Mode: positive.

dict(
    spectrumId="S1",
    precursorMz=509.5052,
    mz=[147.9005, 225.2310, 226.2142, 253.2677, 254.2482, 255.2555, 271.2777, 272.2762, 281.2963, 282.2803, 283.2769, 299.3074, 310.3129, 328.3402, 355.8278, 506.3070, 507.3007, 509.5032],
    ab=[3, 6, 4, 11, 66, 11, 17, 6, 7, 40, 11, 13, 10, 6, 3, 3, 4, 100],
    ann=["", "C14H29N2+", "", "", "C16H32NO+", "", "", "", "C18H37N2+", "C18H36NO+", "", "", "", "", "", "", "", "C32H65N2O2+ precursor"]
)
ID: Best ion formula, uncertain: C32H65N2O2+. A better scan would help confirm this. Confidence 0.77. It comes off at 582 s.
Candidates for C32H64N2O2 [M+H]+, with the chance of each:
- N-[2-(tetradecanoylamino)ethyl]hexadecanamide, CCCCCCCCCCCCCCCC(=O)NCCNC(=O)CCCCCCCCCCCCC 0.11
- N-[4-(tetradecanoylamino)butyl]tetradecanamide, CCCCCCCCCCCCCC(=O)NCCCCNC(=O)CCCCCCCCCCCCC 0.03
- not listed 0.86

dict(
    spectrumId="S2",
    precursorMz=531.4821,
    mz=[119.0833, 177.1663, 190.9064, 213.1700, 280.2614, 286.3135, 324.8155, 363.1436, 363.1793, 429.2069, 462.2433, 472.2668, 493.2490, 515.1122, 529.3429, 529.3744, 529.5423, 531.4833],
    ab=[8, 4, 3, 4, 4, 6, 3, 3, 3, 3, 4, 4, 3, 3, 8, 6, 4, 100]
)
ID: Best ion formula, uncertain: C32H64N2NaO2+. This ion alone may not settle the call. It comes off at 582 s.

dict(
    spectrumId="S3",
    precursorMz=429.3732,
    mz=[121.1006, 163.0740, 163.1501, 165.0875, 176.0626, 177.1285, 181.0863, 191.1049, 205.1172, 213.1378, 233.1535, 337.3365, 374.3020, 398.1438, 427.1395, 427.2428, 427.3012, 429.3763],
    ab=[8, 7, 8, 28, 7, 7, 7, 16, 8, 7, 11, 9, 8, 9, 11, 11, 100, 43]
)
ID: Composition C29H49O2+; not identified further. A better scan would help confirm this. Some main peaks are unassigned, so the spectrum may be mixed. It comes off at 582 s.

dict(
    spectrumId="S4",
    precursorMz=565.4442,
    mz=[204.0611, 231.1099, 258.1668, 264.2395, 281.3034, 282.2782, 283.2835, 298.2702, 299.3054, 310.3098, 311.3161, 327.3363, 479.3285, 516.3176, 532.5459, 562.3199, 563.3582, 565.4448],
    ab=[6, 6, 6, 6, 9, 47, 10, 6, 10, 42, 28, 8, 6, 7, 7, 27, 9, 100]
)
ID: Best ion formula, uncertain: C32H62NaO6+. This ion alone may not settle the call. It comes off at 584 s.

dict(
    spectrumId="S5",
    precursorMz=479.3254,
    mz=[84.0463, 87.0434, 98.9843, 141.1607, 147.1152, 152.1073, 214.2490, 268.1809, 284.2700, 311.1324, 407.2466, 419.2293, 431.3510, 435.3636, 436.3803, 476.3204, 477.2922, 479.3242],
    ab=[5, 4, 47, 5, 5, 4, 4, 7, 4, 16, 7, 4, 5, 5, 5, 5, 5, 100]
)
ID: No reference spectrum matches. No formula scored well. Low-mass fragments fit 152.1073 C9H14NO+, 87.0434 C4H7O2+. It comes off at 586 s.

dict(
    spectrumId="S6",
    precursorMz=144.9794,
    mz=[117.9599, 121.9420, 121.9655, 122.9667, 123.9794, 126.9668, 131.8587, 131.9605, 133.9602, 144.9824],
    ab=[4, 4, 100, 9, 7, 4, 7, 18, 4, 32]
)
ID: Reads as inorganic or metal-containing ion. Confidence 0.80. It comes off at 589 s.

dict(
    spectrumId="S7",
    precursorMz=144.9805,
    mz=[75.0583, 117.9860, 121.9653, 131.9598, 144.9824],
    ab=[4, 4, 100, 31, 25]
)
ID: Reads as inorganic or metal-containing ion. Confidence 0.80. It comes off at 591 s.

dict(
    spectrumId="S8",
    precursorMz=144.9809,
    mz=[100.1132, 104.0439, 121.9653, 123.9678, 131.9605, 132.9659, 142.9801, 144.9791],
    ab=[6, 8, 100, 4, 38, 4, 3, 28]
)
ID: Reads as inorganic or metal-containing ion. Confidence 0.80. It comes off at 592 s.

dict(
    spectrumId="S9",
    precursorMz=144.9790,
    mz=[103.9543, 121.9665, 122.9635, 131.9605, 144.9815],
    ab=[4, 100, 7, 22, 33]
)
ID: Reads as inorganic or metal-containing ion. A better scan would help confirm this. Confidence 0.64. It comes off at 594 s.

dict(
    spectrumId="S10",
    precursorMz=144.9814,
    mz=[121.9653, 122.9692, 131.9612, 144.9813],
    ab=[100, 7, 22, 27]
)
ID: Reads as inorganic or metal-containing ion. Confidence 0.80. It comes off at 597 s.

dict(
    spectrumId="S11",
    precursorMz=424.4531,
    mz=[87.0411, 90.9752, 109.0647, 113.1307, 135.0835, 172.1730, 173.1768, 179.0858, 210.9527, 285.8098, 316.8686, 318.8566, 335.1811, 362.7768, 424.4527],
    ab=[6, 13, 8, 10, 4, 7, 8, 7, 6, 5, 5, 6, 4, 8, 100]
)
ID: Best ion formula, uncertain: C28H58NO+. A better scan would help confirm this. It comes off at 598 s.

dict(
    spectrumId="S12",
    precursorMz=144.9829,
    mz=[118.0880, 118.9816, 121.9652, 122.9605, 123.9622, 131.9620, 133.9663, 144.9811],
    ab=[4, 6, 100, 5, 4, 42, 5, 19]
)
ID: Reads as inorganic or metal-containing ion. Confidence 0.80. It comes off at 598 s.

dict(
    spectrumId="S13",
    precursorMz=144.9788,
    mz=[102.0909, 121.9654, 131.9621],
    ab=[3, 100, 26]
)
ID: Reads as inorganic or metal-containing ion. A better scan would help confirm this. Confidence 0.54. It comes off at 601 s.

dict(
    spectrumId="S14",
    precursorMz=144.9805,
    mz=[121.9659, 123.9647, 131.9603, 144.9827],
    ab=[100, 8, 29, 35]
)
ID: Reads as inorganic or metal-containing ion. Confidence 0.80. It comes off at 602 s.

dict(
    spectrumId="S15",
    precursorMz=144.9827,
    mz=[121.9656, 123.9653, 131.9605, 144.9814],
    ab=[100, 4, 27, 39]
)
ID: Reads as inorganic or metal-containing ion. Confidence 0.80. It comes off at 603 s.

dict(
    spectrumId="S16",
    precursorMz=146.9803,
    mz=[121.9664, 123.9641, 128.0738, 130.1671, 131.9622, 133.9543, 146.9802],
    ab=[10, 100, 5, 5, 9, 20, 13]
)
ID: Reads as inorganic or metal-containing ion. Confidence 0.80. It comes off at 604 s.

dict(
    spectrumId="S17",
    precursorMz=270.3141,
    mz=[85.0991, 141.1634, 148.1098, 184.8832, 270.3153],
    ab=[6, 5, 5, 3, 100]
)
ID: Best ion formula, uncertain: C18H40N+. It comes off at 604 s.

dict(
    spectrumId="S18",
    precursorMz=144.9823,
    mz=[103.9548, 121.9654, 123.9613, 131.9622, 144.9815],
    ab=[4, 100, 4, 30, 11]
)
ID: Reads as inorganic or metal-containing ion. Confidence 0.80. It comes off at 604 s.

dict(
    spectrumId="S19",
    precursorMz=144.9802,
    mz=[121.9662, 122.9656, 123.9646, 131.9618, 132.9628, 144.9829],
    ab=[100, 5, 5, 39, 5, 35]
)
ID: Reads as inorganic or metal-containing ion. Confidence 0.80. It comes off at 606 s.

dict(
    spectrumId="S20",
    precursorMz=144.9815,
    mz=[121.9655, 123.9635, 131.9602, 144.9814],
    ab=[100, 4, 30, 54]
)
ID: Reads as inorganic or metal-containing ion. Confidence 0.80. It comes off at 607 s.

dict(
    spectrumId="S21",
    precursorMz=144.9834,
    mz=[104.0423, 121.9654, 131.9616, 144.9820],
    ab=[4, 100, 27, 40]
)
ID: Best ion formula, uncertain: C5H2N2NaS+. A better scan would help confirm this. Some main peaks are unassigned, so the spectrum may be mixed. It comes off at 610 s.

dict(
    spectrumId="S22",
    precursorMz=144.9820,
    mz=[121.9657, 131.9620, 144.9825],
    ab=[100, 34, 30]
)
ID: Reads as inorganic or metal-containing ion. Confidence 0.80. It comes off at 611 s.

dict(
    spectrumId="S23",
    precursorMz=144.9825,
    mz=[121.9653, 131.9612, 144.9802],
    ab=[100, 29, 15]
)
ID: Reads as inorganic or metal-containing ion. Confidence 0.80. It comes off at 613 s.

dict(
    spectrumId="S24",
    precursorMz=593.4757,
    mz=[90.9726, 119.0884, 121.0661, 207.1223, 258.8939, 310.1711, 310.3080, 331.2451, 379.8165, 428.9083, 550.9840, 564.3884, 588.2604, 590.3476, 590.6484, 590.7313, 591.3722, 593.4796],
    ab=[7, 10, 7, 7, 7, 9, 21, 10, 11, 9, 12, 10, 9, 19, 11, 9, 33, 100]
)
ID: Best ion formula, uncertain: C36H65O6+. A better scan would help confirm this. It comes off at 614 s.

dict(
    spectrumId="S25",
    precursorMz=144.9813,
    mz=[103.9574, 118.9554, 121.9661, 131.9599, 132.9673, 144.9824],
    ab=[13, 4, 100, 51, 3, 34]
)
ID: Reads as inorganic or metal-containing ion. Confidence 0.80. It comes off at 614 s.

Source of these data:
Sample origin: Homo sapiens
Mass spectrometer: maXis impact HD
Study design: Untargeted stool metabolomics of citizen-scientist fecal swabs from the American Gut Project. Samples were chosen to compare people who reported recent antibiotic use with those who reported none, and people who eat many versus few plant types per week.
Material: stool (fecal swab)
Method: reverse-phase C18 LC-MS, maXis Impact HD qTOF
Extract: 90% ethanol-water
Data set: American Gut Phase 1 - Metabolomics
Accession: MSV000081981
